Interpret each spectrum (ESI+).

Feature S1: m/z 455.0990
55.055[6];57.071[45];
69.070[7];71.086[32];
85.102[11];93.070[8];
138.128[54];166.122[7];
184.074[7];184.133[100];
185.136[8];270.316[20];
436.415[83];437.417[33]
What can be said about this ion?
By mass alone: 85.102 C6H13+, 71.086 C5H11+, 57.071 C4H9+. No confident formula. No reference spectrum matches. Retention time: 571 s.

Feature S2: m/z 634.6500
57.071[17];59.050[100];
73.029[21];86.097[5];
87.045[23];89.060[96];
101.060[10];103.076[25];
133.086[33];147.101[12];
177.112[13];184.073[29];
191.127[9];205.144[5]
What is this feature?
By mass alone: 89.060 C4H9O2+, 87.045 C4H7O2+, 59.050 C3H7O+. No confident formula. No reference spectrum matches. Retention time: 573 s.

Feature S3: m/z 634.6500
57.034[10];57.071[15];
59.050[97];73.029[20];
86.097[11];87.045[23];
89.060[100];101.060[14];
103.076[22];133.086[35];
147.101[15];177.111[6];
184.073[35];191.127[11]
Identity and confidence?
By mass alone: 89.060 C4H9O2+, 87.045 C4H7O2+, 59.050 C3H7O+. No confident formula. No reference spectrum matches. Retention time: 571 s.

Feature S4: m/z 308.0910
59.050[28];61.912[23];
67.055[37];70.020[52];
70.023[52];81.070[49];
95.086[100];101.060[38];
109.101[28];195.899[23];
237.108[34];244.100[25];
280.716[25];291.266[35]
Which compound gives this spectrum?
Tentative composition C18H14NO4+. A better scan would help confirm this. Retention time: 573 s.

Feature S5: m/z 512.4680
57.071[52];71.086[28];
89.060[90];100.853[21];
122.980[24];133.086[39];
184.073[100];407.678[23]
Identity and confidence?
By mass alone: 89.060 C4H9O2+, 71.086 C5H11+, 57.071 C4H9+. No confident formula. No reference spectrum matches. Retention time: 571 s.

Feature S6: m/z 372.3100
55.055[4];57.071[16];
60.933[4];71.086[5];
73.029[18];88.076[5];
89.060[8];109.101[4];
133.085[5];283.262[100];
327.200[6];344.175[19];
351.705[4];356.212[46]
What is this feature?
Tentative composition C21H42NO4+. A better scan would help confirm this. Retention time: 573 s.

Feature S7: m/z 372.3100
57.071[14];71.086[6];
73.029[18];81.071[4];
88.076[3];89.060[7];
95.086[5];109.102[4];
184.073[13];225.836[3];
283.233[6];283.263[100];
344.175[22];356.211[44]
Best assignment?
Tentative composition C21H42NO4+. A better scan would help confirm this. Retention time: 572 s.

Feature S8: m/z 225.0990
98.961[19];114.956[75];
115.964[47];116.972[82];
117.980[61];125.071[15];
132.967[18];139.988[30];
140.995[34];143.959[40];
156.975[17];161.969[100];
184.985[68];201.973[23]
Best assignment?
Reads as inorganic or metal-containing ion. A better scan would help confirm this. Retention time: 574 s.

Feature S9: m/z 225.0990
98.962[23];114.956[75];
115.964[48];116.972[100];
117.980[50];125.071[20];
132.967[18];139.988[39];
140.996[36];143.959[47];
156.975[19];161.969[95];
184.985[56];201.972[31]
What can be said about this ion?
Reads as inorganic or metal-containing ion. A better scan would help confirm this. Retention time: 573 s.

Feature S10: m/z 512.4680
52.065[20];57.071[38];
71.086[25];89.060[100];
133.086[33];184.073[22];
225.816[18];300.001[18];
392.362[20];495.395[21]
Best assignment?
Tentative composition C31H62NO4+. A better scan would help confirm this. Retention time: 574 s.

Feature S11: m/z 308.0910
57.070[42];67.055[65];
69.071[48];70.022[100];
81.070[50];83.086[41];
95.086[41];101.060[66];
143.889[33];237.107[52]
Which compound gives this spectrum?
Tentative composition C18H14NO4+. A better scan would help confirm this. Retention time: 574 s.

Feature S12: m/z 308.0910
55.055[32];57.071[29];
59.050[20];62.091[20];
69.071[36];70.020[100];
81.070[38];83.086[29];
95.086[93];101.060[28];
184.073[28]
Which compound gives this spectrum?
Tentative composition C18H14NO4+. A better scan would help confirm this. Retention time: 572 s.

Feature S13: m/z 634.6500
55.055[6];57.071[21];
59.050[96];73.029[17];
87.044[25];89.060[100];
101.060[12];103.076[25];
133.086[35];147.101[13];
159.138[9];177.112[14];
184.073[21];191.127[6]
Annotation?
By mass alone: 89.060 C4H9O2+, 87.044 C4H7O2+, 59.050 C3H7O+. No confident formula. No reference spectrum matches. Retention time: 574 s.

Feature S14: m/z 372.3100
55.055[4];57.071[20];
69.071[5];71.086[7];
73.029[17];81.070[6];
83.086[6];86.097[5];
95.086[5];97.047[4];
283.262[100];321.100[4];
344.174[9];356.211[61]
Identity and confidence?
Tentative composition C21H42NO4+. A better scan would help confirm this. Retention time: 571 s.

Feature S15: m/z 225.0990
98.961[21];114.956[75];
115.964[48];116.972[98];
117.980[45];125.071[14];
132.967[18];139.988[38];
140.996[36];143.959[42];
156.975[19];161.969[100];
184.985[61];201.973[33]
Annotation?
Reads as inorganic or metal-containing ion. A better scan would help confirm this. Retention time: 571 s.

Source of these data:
Organism or sample type: Papio
Mass spectrometer: Q Exactive
Preparation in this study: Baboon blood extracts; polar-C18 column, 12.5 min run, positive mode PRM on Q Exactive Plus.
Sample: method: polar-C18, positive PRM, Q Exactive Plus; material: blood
Study: Massive UTEP BB Pos PRM 04192019
MassIVE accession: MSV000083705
